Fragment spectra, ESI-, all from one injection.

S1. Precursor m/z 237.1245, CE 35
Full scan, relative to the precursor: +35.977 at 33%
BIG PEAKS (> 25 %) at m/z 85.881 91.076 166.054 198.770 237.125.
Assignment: Tentative composition C12H17N2O3-. Elutes at 1272 s.

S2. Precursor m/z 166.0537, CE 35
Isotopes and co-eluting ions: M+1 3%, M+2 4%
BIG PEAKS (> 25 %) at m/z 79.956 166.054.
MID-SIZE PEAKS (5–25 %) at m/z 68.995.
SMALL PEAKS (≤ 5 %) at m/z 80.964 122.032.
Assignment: Ranked ion formulas (unconfirmed): C5H12NO3S- (61% of fragment height). The first would be C5H13NO3S as [M-H]-. Elutes at 1274 s.

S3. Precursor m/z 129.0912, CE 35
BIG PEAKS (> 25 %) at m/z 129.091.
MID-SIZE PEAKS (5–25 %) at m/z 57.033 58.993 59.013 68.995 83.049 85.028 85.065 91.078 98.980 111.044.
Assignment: Ion C7H13O2-, likely [M-H]- of C7H14O2; structure open. The spectrum may be mixed. Elutes at 1274 s.
Chance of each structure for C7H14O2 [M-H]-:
5-methylhexanoic acid, CC(C)CCCC(=O)O: 19%
CCC(C)CCC(=O)O: 13%
Heptanoate, CCCCCCC(=O)O: 7%
CCCC(C)CC(=O)O: 3%
3,4-dimethyl valeric acid, CC(C)C(C)CC(=O)O: 3%
something else: 55%
Annotated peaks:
129.091: C7H13O2- precursor
91.078: C4H11O2- (C3H2 lost)
85.065: C5H9O- (C2H4O lost)
85.028: C4H5O2- (C3H8 lost)
83.049: C5H7O- (C2H6O lost)
59.013: C2H3O2- (C5H10 lost)
57.033: C3H5O- (C4H8O lost)

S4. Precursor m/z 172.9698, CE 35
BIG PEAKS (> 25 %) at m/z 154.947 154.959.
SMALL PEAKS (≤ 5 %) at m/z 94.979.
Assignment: Likely inorganic or metal-containing ion. Elutes at 1276 s.

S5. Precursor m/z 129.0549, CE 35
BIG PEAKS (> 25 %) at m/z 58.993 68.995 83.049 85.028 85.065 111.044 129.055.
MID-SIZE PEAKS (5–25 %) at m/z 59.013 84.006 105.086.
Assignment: Tentative composition C6H9O3-. The spectrum may be mixed. Elutes at 1277 s.
Annotated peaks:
129.055: C6H9O3- precursor
111.044: C6H7O2- (H2O lost)
85.065: C5H9O- (CO2 lost)
85.028: C4H5O2- (C2H4O lost)
83.049: C5H7O- (CH2O2 lost)
59.013: C2H3O2- (C4H6O lost)

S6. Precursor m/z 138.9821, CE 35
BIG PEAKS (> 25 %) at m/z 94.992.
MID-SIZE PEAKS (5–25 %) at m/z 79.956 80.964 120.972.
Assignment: Ion CH3N2O4S-, likely [M-H]- of CH4N2O4S; structure open. Elutes at 1279 s.
Chance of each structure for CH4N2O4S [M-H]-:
sulfamoylcarbamic acid, NS(=O)(=O)NC(=O)O (in silico): 14%
something else: 86%
Annotated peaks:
80.964: HO3S- (CH2N2O lost)

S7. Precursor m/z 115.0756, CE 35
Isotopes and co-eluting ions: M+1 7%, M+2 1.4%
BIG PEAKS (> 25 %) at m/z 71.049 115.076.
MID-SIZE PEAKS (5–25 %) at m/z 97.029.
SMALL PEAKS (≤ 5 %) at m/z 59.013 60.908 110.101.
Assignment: Tentative composition C6H11O2-. Elutes at 1281 s.
Chance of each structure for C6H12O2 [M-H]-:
Cyclohexane-1,2-diol, OC1CCCCC1O: 36%
something else: 64%
Annotated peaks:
115.076: C6H11O2- precursor
71.049: C4H7O- (C2H4O lost)
59.013: C2H3O2- (C4H8 lost)

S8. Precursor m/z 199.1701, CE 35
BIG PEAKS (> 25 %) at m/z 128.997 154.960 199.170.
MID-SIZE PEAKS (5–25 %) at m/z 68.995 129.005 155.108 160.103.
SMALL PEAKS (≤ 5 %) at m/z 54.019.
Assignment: The ion is C12H23O2-. The spectrum may be mixed. Elutes at 1281 s.

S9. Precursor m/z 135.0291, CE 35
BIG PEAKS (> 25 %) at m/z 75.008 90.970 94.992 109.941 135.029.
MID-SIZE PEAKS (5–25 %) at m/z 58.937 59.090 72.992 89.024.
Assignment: Precursor loses C2H4O2 to 75.008. By mass alone: 89.024 C3H5O3-, 75.008 C2H3O3-, 72.992 C2HO3-. The spectrum may be mixed. Elutes at 1282 s.

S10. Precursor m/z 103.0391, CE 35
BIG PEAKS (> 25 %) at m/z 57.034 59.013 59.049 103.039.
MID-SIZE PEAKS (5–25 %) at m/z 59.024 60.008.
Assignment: Precursor loses CO2 to 59.049, CH2O2 to 57.034. Ranked ion formulas (unconfirmed): C4H7O3- (72% of fragment height). Assuming C4H7O3-: fragment formulas: 59.049 C3H7O-, 59.013 C2H3O2-, 57.034 C3H5O-. Elutes at 1296 s.

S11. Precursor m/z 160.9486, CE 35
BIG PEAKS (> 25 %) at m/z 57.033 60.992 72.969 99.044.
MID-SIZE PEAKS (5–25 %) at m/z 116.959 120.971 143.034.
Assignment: Precursor loses CO2 to 116.959. Elutes at 1296 s.

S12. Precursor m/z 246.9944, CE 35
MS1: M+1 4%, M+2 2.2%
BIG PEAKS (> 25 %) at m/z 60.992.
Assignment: Tentative composition C10H9Cl2O3-. Elutes at 1299 s.
Chance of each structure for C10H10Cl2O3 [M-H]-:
4-(2,4-Dichlorophenoxy)butanoic acid, O=C(O)CCCOc1ccc(Cl)cc1Cl: 30%
something else: 70%
Annotated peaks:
60.992: CHO3-

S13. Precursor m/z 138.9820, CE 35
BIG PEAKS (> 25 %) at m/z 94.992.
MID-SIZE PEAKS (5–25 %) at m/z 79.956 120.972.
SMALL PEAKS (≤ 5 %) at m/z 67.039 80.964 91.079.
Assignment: Ion CH3N2O4S-, likely [M-H]- of CH4N2O4S; structure open. Elutes at 1306 s.
Chance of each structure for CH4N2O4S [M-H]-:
sulfamoylcarbamic acid, NS(=O)(=O)NC(=O)O (in silico): 14%
something else: 86%
Annotated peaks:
80.964: HO3S- (CH2N2O lost)

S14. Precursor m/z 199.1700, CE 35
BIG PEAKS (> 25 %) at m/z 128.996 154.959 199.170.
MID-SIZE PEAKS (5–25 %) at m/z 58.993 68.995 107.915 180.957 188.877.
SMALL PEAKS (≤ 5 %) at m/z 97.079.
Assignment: The ion is C12H23O2-. The spectrum may be mixed. Elutes at 1306 s.

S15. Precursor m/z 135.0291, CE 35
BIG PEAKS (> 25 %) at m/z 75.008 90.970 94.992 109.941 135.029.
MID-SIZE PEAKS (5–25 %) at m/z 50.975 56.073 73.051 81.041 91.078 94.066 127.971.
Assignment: Precursor loses C2H4O2 to 75.008. By mass alone: 75.008 C2H3O3-. The spectrum may be mixed. Elutes at 1306 s.

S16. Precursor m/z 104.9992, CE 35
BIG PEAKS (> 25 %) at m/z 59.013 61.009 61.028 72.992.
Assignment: Tentative composition C3H2FO3-. Some main peaks are unassigned, so the spectrum may be mixed. The spectrum may be mixed. Elutes at 1309 s.

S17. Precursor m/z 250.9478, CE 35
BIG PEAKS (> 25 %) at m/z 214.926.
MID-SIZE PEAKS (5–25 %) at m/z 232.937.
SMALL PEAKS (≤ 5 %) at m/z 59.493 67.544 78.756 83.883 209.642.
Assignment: Likely inorganic or metal-containing ion. A better scan would help confirm this. Elutes at 1311 s.

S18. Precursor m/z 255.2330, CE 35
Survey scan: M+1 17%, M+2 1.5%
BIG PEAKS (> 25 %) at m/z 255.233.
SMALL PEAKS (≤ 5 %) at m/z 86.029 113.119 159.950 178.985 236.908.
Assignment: Tentative composition C16H31O2-. Elutes at 1316 s.

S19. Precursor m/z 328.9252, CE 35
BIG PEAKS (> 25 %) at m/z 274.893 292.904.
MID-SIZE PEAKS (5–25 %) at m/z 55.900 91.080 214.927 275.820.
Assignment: Likely inorganic or metal-containing ion. Elutes at 1321 s.

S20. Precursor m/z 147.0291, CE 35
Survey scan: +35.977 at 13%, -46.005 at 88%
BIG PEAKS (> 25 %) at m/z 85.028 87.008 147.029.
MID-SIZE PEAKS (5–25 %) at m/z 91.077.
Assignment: Tentative composition C5H7O5-. Elutes at 1323 s.
Annotated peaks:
147.029: C5H7O5- precursor
87.008: C3H3O3- (C2H4O2 lost)
85.028: C4H5O2- (CH2O3 lost)

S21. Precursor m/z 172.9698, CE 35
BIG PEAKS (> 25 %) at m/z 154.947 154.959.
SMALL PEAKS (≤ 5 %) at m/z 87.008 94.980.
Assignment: Likely inorganic or metal-containing ion. Elutes at 1325 s.

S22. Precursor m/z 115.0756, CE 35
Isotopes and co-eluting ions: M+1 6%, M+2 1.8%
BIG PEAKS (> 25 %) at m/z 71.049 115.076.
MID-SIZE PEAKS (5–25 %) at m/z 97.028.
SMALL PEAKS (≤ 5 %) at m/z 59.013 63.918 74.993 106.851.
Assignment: Precursor loses C4H8 to 59.013. Ranked ion formulas (unconfirmed): C6H11O2- (51% of fragment height). The first would be C6H12O2 as [M-H]-. Assuming C6H11O2-: fragments: 71.049 C4H7O-, 59.013 C2H3O2-. Elutes at 1328 s.

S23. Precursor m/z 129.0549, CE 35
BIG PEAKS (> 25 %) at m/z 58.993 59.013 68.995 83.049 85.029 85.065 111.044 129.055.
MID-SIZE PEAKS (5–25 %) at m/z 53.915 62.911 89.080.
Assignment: Tentative composition C6H9O3-. The spectrum may be mixed. Elutes at 1328 s.
Annotated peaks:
129.055: C6H9O3- precursor
111.044: C6H7O2- (H2O lost)
85.065: C5H9O- (CO2 lost)
85.029: C4H5O2- (C2H4O lost)
83.049: C5H7O- (CH2O2 lost)
59.013: C2H3O2- (C4H6O lost)

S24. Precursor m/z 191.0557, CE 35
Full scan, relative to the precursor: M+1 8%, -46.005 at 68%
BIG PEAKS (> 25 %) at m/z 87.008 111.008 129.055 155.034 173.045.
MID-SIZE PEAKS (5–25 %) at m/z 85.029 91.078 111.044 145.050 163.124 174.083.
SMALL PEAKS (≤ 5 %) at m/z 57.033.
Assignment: Tentative composition C7H11O6-. Elutes at 1340 s.
Annotated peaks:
173.045: C7H9O5- (H2O lost)
155.034: C7H7O4- (2 H2O lost)
145.050: C6H9O4- (CH2O2 lost)
129.055: C6H9O3- (CH2O3 lost)
111.044: C6H7O2- (CH4O4 lost)
111.008: C5H3O3- (C2H8O3 lost)
91.078: C4H11O2- (C3O4 lost)
87.008: C3H3O3-
85.029: C4H5O2-
57.033: C3H5O-

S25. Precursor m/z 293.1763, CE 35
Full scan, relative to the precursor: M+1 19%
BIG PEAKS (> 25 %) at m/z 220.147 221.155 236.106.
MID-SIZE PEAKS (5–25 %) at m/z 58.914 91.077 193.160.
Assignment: [M-H]- of C17H26O4; a weak lead is CC(C)(C)C1=CC(O)(CCC(=O)O)C=C(C(C)(C)C)C1=O or something close to it. Elutes at 1343 s.
Chance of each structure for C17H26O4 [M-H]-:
CC(C)(C)C1=CC(O)(CCC(=O)O)C=C(C(C)(C)C)C1=O: 33%
2-(3,5-ditert-butyl-4-hydroxyphenoxy)propanoic acid, CC(Oc1cc(C(C)(C)C)c(O)c(C(C)(C)C)c1)C(=O)O: 10%
something else: 57%
Annotated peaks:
221.155: C14H21O2- (C3H4O2 lost)
193.160: C13H21O-
91.077: C4H11O2-

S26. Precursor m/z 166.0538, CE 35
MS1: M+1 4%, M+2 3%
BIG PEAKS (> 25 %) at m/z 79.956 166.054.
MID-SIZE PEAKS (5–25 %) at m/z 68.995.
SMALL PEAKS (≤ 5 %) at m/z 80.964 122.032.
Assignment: Ranked ion formulas (unconfirmed): C5H12NO3S- (62% of fragment height). The first would be C5H13NO3S as [M-H]-. Elutes at 1344 s.

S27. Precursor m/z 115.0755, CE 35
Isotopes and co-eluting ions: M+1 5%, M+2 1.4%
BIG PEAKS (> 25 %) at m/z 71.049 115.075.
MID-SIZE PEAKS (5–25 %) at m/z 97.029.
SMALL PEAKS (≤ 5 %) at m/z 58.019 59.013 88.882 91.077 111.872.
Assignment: Precursor loses C4H8 to 59.013. Ranked ion formulas (unconfirmed): C6H11O2- (56% of fragment height). The first would be C6H12O2 as [M-H]-. Assuming C6H11O2-: assigned ions: 71.049 C4H7O-, 59.013 C2H3O2-. Elutes at 1352 s.

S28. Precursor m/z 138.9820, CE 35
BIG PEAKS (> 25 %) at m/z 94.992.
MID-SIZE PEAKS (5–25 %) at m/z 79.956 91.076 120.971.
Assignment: Ion CH3N2O4S-, likely [M-H]- of CH4N2O4S; structure open. Elutes at 1352 s.
Chance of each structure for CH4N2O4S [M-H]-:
sulfamoylcarbamic acid, NS(=O)(=O)NC(=O)O (in silico): 14%
something else: 86%

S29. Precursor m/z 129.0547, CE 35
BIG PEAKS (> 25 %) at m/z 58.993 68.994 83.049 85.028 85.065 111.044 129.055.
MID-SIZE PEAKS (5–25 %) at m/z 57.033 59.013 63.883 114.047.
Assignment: Tentative composition C6H9O3-. The spectrum may be mixed. Elutes at 1355 s.
Annotated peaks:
129.055: C6H9O3- precursor
111.044: C6H7O2- (H2O lost)
85.065: C5H9O- (CO2 lost)
85.028: C4H5O2- (C2H4O lost)
83.049: C5H7O- (CH2O2 lost)
59.013: C2H3O2- (C4H6O lost)
57.033: C3H5O- (C3H4O2 lost)

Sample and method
Organism: Mus musculus
Acquired on: Thermo Q Exactive Orbitrap
Study design: Primary NK cells from human blood and mouse spleen were profiled by metabolomics either freshly isolated or after 3 days of IL-2/IL-15 culture. The design compares naive and cytokine-activated NK cells.
Run details: treatment: IL-2 and IL-15 stimulation; material: primary NK cells from spleen
Dataset: Primary human and mouse NK cell metabolomics
Repository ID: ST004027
